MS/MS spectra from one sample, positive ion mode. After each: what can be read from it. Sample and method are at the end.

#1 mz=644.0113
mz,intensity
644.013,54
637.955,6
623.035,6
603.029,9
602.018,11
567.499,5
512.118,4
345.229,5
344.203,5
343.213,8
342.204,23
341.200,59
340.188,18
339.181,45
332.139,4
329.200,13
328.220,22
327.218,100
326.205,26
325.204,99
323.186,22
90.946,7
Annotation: Likely inorganic or metal-containing ion. A better scan would help confirm this. tR 0.1 min.

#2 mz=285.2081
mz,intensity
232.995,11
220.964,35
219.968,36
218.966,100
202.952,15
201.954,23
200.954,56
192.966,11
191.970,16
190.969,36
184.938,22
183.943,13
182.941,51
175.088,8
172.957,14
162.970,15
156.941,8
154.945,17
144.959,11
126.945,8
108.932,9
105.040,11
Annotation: Likely inorganic or metal-containing ion. tR 0.2 min.

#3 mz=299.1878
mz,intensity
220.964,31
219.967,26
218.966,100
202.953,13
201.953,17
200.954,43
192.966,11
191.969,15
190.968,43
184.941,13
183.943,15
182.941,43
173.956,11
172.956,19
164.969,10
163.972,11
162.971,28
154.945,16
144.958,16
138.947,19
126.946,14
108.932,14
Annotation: Likely inorganic or metal-containing ion. tR 0.2 min.

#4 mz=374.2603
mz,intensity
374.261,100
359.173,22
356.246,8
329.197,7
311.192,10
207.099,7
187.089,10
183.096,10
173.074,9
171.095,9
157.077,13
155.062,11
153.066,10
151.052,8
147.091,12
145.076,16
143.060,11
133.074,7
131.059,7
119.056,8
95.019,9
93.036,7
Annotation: Fragments with one fitting formula: 153.066 C7H9N2O2+, 145.076 C9H9N2+, 143.060 C9H7N2+. tR 0.5 min.

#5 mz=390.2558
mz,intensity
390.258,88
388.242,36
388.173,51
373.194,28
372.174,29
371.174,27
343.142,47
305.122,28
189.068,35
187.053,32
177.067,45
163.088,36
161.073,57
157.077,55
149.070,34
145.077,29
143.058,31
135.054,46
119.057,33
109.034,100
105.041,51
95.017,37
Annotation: Unassigned. tR 0.6 min.

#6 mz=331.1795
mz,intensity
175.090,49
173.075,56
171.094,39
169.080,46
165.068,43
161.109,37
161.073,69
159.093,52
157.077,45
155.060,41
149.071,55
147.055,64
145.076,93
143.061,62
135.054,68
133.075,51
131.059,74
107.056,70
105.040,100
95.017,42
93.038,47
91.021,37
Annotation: Fragments with one fitting formula: 145.076 C9H9N2+, 143.061 C9H7N2+. tR 0.6 min.

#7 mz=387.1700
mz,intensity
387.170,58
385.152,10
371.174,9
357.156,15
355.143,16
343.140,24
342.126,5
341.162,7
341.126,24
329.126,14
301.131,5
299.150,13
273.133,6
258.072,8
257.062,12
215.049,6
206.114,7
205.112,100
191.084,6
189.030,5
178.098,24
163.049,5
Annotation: Probably not a sample metabolite as such: calcium adduct ion, CaC18H30NO4Na+. tR 1.0 min.

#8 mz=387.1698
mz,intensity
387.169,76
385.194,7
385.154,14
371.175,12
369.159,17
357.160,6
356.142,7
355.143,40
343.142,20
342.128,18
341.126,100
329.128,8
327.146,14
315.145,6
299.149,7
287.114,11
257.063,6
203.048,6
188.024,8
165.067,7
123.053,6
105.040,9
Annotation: Precursor loses H2O to 369.159, CH4O to 355.143. tR 1.3 min.

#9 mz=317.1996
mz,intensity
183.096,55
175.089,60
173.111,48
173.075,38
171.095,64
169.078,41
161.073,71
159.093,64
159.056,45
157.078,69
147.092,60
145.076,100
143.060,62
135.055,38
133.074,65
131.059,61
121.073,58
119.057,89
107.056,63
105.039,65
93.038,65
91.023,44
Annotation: Fragments with one fitting formula: 147.092 C9H11N2+, 145.076 C9H9N2+, 143.060 C9H7N2+. tR 1.4 min.

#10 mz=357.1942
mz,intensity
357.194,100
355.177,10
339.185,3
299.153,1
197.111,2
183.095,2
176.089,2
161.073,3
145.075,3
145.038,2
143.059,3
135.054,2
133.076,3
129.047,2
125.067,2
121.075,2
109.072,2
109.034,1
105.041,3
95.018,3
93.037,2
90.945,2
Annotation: Fragments with one fitting formula: 133.076 C8H9N2+. tR 1.5 min.

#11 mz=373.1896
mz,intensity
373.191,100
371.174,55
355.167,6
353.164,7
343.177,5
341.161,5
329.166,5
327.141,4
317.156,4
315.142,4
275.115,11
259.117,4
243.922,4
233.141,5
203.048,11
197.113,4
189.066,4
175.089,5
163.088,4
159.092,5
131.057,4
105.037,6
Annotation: Fragments with one fitting formula: 159.092 C10H11N2+. tR 1.5 min.

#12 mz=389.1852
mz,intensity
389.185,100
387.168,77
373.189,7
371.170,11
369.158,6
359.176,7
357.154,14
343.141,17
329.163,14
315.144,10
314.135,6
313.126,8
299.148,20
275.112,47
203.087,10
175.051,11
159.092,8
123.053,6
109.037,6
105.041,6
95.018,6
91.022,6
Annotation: Ion formula probably C19H26ClN6O+. A better scan would help confirm this. tR 1.6 min.

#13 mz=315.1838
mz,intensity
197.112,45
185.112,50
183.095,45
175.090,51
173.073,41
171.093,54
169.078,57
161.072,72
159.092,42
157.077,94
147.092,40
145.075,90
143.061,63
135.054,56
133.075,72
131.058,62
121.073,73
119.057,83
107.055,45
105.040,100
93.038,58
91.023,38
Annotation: Fragments with one fitting formula: 143.061 C9H7N2+. tR 2.1 min.

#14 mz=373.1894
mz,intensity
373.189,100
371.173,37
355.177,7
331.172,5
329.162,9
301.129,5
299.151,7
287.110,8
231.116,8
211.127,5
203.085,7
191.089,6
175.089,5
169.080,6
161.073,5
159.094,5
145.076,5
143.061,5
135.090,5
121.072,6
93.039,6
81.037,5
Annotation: Precursor loses H2O to 355.177. Fragments with one fitting formula: 145.076 C9H9N2+, 143.061 C9H7N2+. tR 2.1 min.

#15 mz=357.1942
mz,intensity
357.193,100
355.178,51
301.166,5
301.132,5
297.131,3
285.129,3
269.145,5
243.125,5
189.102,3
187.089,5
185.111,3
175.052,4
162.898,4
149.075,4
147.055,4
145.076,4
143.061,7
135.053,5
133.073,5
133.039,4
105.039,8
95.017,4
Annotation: Candidate ion formulas, none certain: C17H30N2O4P+, score 0.15. Fragments with one fitting formula: 145.076 C9H9N2+, 143.061 C9H7N2+. tR 2.2 min.

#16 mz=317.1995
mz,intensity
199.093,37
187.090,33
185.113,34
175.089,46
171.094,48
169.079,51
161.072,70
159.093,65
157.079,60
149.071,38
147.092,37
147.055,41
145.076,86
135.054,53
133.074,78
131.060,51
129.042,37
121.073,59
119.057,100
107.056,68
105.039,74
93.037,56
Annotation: Fragments with one fitting formula: 147.092 C9H11N2+, 145.076 C9H9N2+. tR 2.3 min.

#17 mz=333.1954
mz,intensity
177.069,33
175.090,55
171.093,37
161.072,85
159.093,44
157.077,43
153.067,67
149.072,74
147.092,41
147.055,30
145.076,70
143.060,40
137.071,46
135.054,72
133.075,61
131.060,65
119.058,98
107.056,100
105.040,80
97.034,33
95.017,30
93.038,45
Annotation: Fragments with one fitting formula: 147.092 C9H11N2+, 145.076 C9H9N2+, 143.060 C9H7N2+, 137.071 C7H9N2O+. tR 2.4 min.

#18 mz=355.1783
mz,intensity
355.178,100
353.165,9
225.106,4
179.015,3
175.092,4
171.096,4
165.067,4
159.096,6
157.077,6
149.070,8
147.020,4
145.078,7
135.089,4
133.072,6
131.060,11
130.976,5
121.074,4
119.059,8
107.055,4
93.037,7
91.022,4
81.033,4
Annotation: Fragments with one fitting formula: 131.060 C8H7N2+, 81.033 C5H5O+. tR 2.6 min.

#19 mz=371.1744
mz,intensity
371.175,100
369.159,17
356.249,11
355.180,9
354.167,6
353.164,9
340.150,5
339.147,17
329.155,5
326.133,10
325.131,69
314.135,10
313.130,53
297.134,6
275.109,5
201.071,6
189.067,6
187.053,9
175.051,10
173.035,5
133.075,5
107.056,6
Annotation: Precursor loses H2O to 353.164, CH4O to 339.147, C2H6O to 325.131. Fragments with one fitting formula: 133.075 C8H9N2+. tR 2.6 min.

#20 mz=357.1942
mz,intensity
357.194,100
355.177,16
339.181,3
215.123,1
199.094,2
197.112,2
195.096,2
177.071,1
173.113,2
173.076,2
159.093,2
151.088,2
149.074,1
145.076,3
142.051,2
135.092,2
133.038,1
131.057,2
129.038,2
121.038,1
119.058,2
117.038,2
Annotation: Candidate ion formulas, none certain: C17H30N2O4P+, score 0.46. Fragments with one fitting formula: 145.076 C9H9N2+, 135.092 C8H11N2+. tR 2.7 min.

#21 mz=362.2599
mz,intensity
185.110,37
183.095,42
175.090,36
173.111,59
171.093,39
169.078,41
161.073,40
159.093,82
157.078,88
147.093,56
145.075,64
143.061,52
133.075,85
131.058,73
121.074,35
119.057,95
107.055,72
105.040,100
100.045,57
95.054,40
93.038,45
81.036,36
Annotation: Fragments with one fitting formula: 145.075 C9H9N2+, 143.061 C9H7N2+. tR 2.7 min.

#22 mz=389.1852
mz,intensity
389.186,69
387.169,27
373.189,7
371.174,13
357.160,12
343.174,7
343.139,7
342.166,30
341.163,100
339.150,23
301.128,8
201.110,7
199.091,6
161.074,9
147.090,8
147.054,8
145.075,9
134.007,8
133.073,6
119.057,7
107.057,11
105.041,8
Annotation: Precursor loses H2O to 371.174. Fragments with one fitting formula: 145.075 C9H9N2+. tR 2.8 min.

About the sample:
Organism: Sarcophyton trocheliophorum
Instrument: maXis
Extract: dichloromethane-methanol (1:1)
Latitude and longitude as deposited: 7.54 N, 134.47 E
Material: soft coral tissue, dried
Method: C18 reverse phase, ESI positive, maXis
Dataset: Sarcophyton coral samples from Palau
Tags: coral
